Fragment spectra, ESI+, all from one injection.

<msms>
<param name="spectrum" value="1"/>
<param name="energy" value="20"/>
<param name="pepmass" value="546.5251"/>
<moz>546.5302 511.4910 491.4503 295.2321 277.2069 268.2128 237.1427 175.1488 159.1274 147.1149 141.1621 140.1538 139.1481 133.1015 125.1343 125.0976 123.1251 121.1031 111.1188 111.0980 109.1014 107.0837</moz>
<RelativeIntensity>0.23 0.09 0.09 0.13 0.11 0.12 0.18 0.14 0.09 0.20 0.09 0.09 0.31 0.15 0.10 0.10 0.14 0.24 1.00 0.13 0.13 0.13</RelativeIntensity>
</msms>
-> Low-mass fragments fit 139.1481 C10H19+, 133.1015 C10H13+, 109.1014 C8H13+. Elutes at 392 s.

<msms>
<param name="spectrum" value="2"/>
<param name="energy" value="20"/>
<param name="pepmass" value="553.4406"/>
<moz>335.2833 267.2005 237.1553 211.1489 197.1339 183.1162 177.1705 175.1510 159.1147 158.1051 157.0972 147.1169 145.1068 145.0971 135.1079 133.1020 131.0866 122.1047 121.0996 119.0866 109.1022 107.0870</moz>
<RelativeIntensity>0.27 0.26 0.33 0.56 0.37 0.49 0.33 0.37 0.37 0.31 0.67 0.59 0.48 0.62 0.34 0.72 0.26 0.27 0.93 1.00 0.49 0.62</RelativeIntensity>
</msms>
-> Tentative composition C40H57O+. This scan alone may not settle the call. Some main peaks are unassigned, so the spectrum may be mixed. Elutes at 393 s.

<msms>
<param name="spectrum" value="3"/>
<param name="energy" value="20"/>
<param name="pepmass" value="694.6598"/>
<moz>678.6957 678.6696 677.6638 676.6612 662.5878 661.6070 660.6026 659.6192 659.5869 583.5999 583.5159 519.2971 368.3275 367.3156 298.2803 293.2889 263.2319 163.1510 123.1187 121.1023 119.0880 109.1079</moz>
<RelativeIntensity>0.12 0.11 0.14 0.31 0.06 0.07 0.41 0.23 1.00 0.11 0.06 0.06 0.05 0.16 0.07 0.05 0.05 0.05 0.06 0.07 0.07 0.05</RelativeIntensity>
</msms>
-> Neutral losses: H2O + NH3 to 659.6192. Elutes at 393 s.

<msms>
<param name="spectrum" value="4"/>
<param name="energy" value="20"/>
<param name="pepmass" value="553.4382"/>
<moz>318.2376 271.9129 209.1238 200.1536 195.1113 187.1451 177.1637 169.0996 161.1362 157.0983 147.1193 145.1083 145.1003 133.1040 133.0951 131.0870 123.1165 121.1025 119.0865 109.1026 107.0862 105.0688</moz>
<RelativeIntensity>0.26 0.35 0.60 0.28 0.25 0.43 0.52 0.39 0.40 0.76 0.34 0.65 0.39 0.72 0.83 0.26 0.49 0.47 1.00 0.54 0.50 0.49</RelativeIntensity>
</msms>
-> Tentative composition C40H57O+. This scan alone may not settle the call. Some main peaks are unassigned, so the spectrum may be mixed. Elutes at 393 s.

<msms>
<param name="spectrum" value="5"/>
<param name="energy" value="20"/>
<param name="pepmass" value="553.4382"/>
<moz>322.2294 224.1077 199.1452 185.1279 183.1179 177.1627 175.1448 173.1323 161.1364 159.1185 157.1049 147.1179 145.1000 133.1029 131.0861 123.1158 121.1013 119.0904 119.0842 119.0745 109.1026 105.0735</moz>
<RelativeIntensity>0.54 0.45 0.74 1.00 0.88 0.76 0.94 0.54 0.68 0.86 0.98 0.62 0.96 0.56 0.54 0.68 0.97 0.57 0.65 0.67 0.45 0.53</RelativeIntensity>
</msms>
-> Tentative composition C40H57O+. Some main peaks are unassigned, so the spectrum may be mixed. Elutes at 394 s.

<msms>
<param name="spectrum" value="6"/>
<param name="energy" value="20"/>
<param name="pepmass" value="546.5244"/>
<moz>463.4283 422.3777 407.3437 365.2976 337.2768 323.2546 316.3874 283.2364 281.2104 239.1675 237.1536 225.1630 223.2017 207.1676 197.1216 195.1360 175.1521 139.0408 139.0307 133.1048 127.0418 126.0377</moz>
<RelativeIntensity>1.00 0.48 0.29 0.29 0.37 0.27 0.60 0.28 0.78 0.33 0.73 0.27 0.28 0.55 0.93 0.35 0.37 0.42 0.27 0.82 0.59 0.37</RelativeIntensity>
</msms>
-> No confident match or formula. Elutes at 394 s.

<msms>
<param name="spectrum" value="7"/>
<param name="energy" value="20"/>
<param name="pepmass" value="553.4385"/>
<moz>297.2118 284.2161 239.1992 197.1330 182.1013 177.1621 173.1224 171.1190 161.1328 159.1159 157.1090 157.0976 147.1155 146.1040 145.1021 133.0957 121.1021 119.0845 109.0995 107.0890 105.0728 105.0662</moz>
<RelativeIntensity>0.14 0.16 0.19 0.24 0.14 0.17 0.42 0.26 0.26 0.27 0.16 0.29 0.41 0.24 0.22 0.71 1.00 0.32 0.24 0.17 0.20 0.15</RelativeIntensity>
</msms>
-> Tentative composition C40H57O+. This scan alone may not settle the call. Some main peaks are unassigned, so the spectrum may be mixed. Elutes at 395 s.

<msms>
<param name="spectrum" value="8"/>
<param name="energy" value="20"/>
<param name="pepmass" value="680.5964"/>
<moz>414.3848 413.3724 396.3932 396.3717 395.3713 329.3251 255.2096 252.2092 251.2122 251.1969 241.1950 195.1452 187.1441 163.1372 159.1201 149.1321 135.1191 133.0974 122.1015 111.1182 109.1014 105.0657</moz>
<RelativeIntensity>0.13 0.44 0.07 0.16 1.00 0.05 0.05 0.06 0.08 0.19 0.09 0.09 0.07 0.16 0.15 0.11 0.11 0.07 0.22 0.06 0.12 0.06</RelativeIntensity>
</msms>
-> Low-mass fragments fit 149.1321 C11H17+, 109.1014 C8H13+. Elutes at 395 s.

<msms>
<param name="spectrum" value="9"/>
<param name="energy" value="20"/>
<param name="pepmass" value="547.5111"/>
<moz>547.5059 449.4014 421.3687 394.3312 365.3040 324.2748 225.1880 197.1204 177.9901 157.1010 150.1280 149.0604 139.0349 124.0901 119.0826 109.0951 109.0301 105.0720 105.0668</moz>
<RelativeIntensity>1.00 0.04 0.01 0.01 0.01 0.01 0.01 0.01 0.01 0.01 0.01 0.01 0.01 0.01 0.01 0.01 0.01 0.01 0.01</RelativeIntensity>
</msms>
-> Low-mass fragments fit 157.1010 C12H13+, 150.1280 C10H16N+. Elutes at 395 s.

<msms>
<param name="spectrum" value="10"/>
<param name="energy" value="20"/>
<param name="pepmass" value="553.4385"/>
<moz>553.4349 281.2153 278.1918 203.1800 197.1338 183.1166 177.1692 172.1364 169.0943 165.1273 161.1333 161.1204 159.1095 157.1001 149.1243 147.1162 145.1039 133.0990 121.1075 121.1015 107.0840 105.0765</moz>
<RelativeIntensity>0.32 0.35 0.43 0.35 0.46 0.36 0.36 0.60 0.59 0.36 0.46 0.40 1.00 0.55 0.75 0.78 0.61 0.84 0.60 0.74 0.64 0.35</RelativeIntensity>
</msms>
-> Tentative composition C40H57O+. This scan alone may not settle the call. Some main peaks are unassigned, so the spectrum may be mixed. Elutes at 396 s.

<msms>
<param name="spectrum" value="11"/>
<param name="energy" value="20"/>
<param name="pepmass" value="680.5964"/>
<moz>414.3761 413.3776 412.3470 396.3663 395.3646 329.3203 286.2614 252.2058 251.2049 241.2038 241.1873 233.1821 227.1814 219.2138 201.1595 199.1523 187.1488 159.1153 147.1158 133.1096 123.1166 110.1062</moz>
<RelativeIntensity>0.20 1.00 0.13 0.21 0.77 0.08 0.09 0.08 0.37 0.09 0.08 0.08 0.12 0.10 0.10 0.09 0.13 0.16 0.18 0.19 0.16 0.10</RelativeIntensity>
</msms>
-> Low-mass fragments fit 123.1166 C9H15+. Elutes at 396 s.

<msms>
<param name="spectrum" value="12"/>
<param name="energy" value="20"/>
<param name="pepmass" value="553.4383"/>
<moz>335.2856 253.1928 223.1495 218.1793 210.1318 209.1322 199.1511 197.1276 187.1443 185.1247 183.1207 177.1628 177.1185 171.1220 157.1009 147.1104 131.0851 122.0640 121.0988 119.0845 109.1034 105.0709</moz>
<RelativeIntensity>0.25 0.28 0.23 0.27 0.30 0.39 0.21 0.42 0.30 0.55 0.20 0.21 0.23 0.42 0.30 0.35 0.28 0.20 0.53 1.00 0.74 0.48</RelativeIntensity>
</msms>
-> Tentative composition C40H57O+. This scan alone may not settle the call. Some main peaks are unassigned, so the spectrum may be mixed. Elutes at 397 s.

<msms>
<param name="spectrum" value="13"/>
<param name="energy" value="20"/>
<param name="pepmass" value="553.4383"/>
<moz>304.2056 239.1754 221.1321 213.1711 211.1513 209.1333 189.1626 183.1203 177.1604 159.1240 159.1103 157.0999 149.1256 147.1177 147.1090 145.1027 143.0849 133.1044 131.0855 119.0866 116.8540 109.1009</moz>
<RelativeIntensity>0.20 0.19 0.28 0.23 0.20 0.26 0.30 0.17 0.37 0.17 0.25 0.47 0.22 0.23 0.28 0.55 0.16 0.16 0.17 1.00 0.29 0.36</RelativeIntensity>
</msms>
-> Tentative composition C40H57O+. This scan alone may not settle the call. Some main peaks are unassigned, so the spectrum may be mixed. Elutes at 397 s.

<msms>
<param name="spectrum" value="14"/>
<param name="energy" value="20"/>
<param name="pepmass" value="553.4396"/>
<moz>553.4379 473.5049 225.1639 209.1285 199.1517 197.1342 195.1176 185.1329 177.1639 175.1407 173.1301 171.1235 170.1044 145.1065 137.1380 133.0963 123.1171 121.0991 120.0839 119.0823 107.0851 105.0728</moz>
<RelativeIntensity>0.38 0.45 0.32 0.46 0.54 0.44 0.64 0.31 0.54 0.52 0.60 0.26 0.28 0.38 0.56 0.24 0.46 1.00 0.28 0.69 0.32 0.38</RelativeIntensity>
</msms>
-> Tentative composition C40H57O+. This scan alone may not settle the call. Some main peaks are unassigned, so the spectrum may be mixed. Elutes at 398 s.

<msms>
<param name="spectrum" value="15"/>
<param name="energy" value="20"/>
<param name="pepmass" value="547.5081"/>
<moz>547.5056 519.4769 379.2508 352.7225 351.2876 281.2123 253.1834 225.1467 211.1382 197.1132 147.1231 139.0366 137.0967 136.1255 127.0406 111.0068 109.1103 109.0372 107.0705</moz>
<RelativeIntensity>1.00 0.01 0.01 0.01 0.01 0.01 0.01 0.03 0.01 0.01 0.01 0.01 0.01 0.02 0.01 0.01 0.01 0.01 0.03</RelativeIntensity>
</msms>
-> Neutral losses: C2H4 to 519.4769. Ranked ion formulas (unconfirmed): C36H67O3+ (score 0.80, explains 52%). Under C36H67O3+: fragments: 519.4769 C34H63O3+, 351.2876 C22H39O3+, 281.2123 C17H29O3+, 225.1467 C13H21O3+, 137.0967 C9H13O+, 111.0068 C5H3O3+, 107.0705 C4H11O3+. Elutes at 401 s.

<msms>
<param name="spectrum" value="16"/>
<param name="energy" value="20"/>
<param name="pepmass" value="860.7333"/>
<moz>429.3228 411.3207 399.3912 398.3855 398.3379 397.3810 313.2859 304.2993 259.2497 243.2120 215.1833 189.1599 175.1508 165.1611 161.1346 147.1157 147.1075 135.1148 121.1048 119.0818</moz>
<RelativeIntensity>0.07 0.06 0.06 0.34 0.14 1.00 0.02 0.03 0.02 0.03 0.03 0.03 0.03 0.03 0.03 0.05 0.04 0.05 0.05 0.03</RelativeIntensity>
<annotation>"C24H45O6+" "" "" "" "" "C29H49+" "" "" "" "" "" "" "" "" "" "C11H15+" "" "" "" ""</annotation>
</msms>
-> Ion C53H98NO7+, likely [M+NH4]+ of C53H94O7; structure open. Class: Steroids and steroid derivatives. (p = 0.95). Elutes at 401 s.
Ranked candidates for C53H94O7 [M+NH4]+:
CCCCCCCCCCCCCCCCCC(=O)OCC1OC(OC2CCC3(C)C(=CCC4C3CCC3(C)C(C(C)CCC(CC)C(C)C)CCC43)C2)C(O)C(O)C1O (0.30)
CCCCCCCCCCCCCCCCCC(=O)OC1C(CO)OC(OC2CCC3(C)C(=CCC4C3CCC3(C)C(C(C)CCC(CC)C(C)C)CCC43)C2)C(O)C1O (in silico) (0.03)
other (0.67)

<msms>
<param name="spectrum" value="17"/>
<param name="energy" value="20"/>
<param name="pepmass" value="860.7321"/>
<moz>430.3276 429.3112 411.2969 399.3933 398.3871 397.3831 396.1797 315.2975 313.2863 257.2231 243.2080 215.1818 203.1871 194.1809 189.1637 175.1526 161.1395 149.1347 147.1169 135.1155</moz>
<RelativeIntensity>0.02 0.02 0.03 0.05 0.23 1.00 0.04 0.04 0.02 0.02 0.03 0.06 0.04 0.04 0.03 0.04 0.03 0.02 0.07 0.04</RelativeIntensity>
<annotation>"" "" "" "" "" "C29H49+" "" "" "" "" "" "" "" "" "" "" "" "" "C11H15+" ""</annotation>
</msms>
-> Ion C53H98NO7+, likely [M+NH4]+ of C53H94O7; structure open. Class: Steroids and steroid derivatives. (p = 0.95). Elutes at 402 s.
Ranked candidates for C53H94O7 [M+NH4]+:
CCCCCCCCCCCCCCCCCC(=O)OCC1OC(OC2CCC3(C)C(=CCC4C3CCC3(C)C(C(C)CCC(CC)C(C)C)CCC43)C2)C(O)C(O)C1O (0.30)
CCCCCCCCCCCCCCCCCC(=O)OC1C(CO)OC(OC2CCC3(C)C(=CCC4C3CCC3(C)C(C(C)CCC(CC)C(C)C)CCC43)C2)C(O)C1O (in silico) (0.03)
other (0.67)

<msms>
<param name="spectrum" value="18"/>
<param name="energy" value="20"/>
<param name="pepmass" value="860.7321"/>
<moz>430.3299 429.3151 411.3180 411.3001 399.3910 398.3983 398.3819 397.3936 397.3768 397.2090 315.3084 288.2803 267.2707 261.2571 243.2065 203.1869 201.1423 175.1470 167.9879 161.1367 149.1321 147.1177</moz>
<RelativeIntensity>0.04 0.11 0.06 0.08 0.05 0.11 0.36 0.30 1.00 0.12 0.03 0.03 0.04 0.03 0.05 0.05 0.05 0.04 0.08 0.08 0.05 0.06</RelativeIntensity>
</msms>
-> Composition C53H98NO7+; not identified further. Elutes at 403 s.

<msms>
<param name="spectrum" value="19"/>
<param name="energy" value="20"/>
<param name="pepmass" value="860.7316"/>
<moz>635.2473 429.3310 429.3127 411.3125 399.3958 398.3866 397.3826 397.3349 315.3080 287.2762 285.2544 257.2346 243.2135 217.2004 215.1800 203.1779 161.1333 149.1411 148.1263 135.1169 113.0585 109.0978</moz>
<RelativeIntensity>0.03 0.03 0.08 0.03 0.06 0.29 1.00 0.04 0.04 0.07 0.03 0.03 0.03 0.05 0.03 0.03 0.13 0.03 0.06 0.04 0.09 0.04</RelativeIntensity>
<annotation>"" "" "C31H41O+" "" "C29H51+" "" "C29H49+" "" "" "" "" "" "" "" "" "" "C12H17+" "" "" "" "C6H9O2+" ""</annotation>
</msms>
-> Ion C53H98NO7+, likely [M+NH4]+ of C53H94O7; structure open. Class: Steroids and steroid derivatives. (p = 0.93). Elutes at 403 s.
Ranked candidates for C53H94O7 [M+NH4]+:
CCCCCCCCCCCCCCCCCC(=O)OCC1OC(OC2CCC3(C)C(=CCC4C3CCC3(C)C(C(C)CCC(CC)C(C)C)CCC43)C2)C(O)C(O)C1O (0.30)
CCCCCCCCCCCCCCCCCC(=O)OC1C(CO)OC(OC2CCC3(C)C(=CCC4C3CCC3(C)C(C(C)CCC(CC)C(C)C)CCC43)C2)C(O)C1O (in silico) (0.03)
other (0.67)

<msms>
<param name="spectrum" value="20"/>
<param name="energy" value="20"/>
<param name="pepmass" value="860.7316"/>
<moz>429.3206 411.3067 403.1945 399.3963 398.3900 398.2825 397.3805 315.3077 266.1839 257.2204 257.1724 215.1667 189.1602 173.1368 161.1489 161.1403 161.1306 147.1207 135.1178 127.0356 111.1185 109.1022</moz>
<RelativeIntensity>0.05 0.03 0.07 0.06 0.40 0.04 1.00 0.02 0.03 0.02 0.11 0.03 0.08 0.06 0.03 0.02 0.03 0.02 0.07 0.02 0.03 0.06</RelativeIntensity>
<annotation>"C24H45O6+" "" "" "" "" "" "C29H49+" "" "" "" "C14H25O4+" "" "" "" "" "" "" "" "" "" "" "C8H13+"</annotation>
</msms>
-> Ion C53H98NO7+, likely [M+NH4]+ of C53H94O7; structure open. Class: Steroids and steroid derivatives. (p = 0.94). Elutes at 404 s.
Ranked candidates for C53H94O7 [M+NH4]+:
CCCCCCCCCCCCCCCCCC(=O)OCC1OC(OC2CCC3(C)C(=CCC4C3CCC3(C)C(C(C)CCC(CC)C(C)C)CCC43)C2)C(O)C(O)C1O (0.30)
CCCCCCCCCCCCCCCCCC(=O)OC1C(CO)OC(OC2CCC3(C)C(=CCC4C3CCC3(C)C(C(C)CCC(CC)C(C)C)CCC43)C2)C(O)C1O (in silico) (0.03)
other (0.67)

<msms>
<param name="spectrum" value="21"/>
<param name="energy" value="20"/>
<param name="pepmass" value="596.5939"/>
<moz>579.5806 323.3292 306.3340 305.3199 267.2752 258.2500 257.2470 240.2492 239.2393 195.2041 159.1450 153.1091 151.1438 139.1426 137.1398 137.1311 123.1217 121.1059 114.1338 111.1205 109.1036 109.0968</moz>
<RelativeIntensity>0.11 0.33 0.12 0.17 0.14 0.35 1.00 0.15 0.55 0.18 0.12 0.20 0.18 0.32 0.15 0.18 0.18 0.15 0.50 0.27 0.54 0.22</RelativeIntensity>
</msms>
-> Tentative composition C38H78NO3+. This scan alone may not settle the call. Some main peaks are unassigned, so the spectrum may be mixed. Elutes at 407 s.

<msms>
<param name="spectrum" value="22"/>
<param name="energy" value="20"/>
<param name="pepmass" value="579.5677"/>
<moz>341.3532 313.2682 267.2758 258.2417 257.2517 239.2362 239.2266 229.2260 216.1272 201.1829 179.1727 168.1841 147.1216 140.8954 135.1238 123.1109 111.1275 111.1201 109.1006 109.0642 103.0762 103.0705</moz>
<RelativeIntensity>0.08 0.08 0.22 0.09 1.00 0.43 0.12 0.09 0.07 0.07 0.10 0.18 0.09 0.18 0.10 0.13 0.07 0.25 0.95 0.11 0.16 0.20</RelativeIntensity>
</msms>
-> Tentative composition C38H75O3+. Another ion of the same compound would help confirm this. Some main peaks are unassigned, so the spectrum may be mixed. Elutes at 407 s.

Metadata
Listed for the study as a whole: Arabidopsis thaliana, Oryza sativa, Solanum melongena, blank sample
Mass spectrometer: Waters XEVO-G2QTOF
Title: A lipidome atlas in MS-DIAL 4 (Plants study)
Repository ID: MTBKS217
